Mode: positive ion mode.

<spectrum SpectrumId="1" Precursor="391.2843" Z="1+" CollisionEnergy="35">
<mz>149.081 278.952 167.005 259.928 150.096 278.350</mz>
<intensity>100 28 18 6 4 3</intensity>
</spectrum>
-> Ion formula probably C24H39O4+. This scan alone may not settle the call. Confidence 0.73. RT = 11.6 min.
Annotated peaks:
149.081 C6H13O4+

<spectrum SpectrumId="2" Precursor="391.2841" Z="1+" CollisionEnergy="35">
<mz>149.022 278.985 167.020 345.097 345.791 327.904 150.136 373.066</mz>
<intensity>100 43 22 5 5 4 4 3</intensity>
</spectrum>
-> Ion formula probably C24H39O4+. This scan alone may not settle the call. Confidence 0.73. RT = 11.7 min.
Annotated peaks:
149.022 C8H5O3+

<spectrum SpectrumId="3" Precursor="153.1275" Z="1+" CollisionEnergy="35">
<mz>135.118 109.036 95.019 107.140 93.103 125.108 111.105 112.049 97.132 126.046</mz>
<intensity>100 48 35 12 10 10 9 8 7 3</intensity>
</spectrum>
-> Ion formula probably C10H17O+. Some main peaks are unassigned, so the spectrum may be mixed. RT = 11.7 min

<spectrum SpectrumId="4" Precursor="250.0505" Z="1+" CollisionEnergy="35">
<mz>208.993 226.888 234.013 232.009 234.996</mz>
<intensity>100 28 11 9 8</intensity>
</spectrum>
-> Likely inorganic or metal-containing ion. This scan alone may not settle the call. Confidence 0.78. RT = 11.9 min

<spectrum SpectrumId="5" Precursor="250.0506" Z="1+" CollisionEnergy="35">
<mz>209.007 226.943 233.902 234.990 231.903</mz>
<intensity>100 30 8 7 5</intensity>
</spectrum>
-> Likely inorganic or metal-containing ion. This scan alone may not settle the call. Confidence 0.78. RT = 11.9 min

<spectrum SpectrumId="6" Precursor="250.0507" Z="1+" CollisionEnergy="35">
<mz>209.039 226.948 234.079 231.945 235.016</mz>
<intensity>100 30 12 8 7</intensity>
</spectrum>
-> Likely inorganic or metal-containing ion. This scan alone may not settle the call. Confidence 0.78. RT = 11.9 min

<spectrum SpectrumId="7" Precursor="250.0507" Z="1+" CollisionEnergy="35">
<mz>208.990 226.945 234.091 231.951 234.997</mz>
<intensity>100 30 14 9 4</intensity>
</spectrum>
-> Likely inorganic or metal-containing ion. This scan alone may not settle the call. Confidence 0.78. RT = 12.0 min

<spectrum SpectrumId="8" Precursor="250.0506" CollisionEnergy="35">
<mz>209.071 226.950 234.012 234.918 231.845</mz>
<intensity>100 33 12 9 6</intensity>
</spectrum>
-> Likely inorganic or metal-containing ion. This scan alone may not settle the call. Confidence 0.78. RT = 12.0 min

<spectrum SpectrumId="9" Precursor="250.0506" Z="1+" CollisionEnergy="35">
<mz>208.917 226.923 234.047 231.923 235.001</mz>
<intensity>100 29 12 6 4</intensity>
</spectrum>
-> Likely inorganic or metal-containing ion. This scan alone may not settle the call. Confidence 0.78. RT = 12.1 min

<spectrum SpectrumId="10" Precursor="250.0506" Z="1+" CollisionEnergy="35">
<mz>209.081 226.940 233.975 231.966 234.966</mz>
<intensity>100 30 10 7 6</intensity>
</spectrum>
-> Likely inorganic or metal-containing ion. This scan alone may not settle the call. Confidence 0.78. RT = 12.2 min

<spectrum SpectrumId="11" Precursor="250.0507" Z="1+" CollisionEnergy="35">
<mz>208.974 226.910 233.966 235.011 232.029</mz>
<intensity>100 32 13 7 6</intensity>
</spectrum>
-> Likely inorganic or metal-containing ion. This scan alone may not settle the call. Confidence 0.78. RT = 12.2 min

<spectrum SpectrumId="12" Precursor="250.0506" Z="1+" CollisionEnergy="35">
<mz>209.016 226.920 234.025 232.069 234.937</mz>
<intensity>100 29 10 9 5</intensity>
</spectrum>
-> Likely inorganic or metal-containing ion. This scan alone may not settle the call. Confidence 0.78. RT = 12.2 min

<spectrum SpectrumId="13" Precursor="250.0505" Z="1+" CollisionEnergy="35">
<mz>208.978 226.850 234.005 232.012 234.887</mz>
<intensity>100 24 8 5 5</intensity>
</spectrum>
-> Likely inorganic or metal-containing ion. Confidence 0.80. RT = 12.3 min

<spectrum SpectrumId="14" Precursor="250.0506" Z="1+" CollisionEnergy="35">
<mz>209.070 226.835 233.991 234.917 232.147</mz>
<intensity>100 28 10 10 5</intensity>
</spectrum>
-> Likely inorganic or metal-containing ion. This scan alone may not settle the call. Confidence 0.78. RT = 12.3 min

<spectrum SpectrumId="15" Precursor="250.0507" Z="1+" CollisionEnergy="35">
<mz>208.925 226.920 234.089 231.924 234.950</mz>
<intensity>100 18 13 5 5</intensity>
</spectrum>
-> Likely inorganic or metal-containing ion. This scan alone may not settle the call. Confidence 0.78. RT = 12.4 min

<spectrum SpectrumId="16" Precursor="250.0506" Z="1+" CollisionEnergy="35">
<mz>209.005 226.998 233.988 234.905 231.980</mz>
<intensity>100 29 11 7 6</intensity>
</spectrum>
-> Likely inorganic or metal-containing ion. This scan alone may not settle the call. Confidence 0.78. RT = 12.4 min

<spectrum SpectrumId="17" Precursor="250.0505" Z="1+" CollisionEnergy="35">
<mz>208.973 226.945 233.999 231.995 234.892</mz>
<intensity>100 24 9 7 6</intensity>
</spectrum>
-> Likely inorganic or metal-containing ion. This scan alone may not settle the call. Confidence 0.78. RT = 12.5 min

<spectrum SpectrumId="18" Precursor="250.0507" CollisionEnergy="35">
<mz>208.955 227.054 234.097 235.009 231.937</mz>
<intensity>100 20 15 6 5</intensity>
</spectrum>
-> Likely inorganic or metal-containing ion. This scan alone may not settle the call. Confidence 0.78. RT = 12.6 min

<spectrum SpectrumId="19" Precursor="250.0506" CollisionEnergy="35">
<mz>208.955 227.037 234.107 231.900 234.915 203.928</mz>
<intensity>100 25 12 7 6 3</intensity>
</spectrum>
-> Likely inorganic or metal-containing ion. This scan alone may not settle the call. Confidence 0.78. RT = 12.7 min

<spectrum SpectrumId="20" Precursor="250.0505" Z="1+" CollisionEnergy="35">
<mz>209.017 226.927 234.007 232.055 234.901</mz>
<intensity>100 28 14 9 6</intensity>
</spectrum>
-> Likely inorganic or metal-containing ion. This scan alone may not settle the call. Confidence 0.78. RT = 12.7 min

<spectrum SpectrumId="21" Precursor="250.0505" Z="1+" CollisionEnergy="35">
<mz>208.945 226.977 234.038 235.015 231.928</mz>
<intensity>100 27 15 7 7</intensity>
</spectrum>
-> Likely inorganic or metal-containing ion. This scan alone may not settle the call. Confidence 0.78. RT = 12.8 min

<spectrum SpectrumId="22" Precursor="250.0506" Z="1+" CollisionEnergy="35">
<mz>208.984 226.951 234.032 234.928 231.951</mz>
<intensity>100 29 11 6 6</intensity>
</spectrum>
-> Likely inorganic or metal-containing ion. This scan alone may not settle the call. Confidence 0.78. RT = 12.8 min

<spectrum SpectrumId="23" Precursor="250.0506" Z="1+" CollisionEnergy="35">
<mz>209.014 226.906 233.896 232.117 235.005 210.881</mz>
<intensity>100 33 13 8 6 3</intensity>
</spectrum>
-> Likely inorganic or metal-containing ion. This scan alone may not settle the call. Confidence 0.78. RT = 12.9 min

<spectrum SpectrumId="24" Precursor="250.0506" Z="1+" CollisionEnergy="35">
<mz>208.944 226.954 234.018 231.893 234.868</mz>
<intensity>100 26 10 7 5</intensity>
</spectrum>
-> Likely inorganic or metal-containing ion. Confidence 0.65. RT = 12.9 min

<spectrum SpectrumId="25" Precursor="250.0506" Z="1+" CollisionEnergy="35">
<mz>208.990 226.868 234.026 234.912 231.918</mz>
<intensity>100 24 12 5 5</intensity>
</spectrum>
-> Likely inorganic or metal-containing ion. This scan alone may not settle the call. Confidence 0.78. RT = 13.0 min

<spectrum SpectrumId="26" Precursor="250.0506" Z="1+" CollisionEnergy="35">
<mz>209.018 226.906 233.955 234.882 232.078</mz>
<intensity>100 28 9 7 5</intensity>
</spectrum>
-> Likely inorganic or metal-containing ion. This scan alone may not settle the call. Confidence 0.78. RT = 13.0 min

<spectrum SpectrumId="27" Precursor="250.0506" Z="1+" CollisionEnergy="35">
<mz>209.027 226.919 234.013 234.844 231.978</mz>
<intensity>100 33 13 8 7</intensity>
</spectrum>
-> Likely inorganic or metal-containing ion. This scan alone may not settle the call. Confidence 0.78. RT = 13.1 min

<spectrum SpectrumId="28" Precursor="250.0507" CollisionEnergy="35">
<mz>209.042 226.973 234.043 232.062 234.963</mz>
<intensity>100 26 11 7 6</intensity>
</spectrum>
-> Likely inorganic or metal-containing ion. This scan alone may not settle the call. Confidence 0.78. RT = 13.1 min

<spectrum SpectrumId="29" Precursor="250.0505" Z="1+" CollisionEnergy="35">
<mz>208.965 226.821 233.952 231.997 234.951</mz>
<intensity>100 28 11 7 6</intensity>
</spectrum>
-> Likely inorganic or metal-containing ion. This scan alone may not settle the call. Confidence 0.78. RT = 13.2 min

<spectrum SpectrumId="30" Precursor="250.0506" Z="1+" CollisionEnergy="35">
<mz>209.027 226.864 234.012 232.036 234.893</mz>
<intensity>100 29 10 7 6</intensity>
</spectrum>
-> Likely inorganic or metal-containing ion. This scan alone may not settle the call. Confidence 0.78. RT = 13.2 min

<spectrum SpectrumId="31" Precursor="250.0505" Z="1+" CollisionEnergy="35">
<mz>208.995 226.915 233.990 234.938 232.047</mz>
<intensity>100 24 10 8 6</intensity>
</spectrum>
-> Likely inorganic or metal-containing ion. This scan alone may not settle the call. Confidence 0.78. RT = 13.2 min

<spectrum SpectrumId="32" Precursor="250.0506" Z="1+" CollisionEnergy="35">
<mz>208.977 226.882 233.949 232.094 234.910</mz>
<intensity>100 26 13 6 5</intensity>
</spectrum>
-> Likely inorganic or metal-containing ion. Confidence 0.80. RT = 13.3 min

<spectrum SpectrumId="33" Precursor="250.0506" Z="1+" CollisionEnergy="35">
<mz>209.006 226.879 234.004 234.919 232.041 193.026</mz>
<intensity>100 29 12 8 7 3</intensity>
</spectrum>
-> Likely inorganic or metal-containing ion. This scan alone may not settle the call. Confidence 0.78. RT = 13.3 min

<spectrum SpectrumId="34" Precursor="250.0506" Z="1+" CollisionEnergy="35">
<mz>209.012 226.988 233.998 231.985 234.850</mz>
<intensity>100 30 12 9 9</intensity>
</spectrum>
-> Likely inorganic or metal-containing ion. This scan alone may not settle the call. Confidence 0.78. RT = 13.4 min

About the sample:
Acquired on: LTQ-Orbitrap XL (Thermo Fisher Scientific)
This injection: blank injection
Data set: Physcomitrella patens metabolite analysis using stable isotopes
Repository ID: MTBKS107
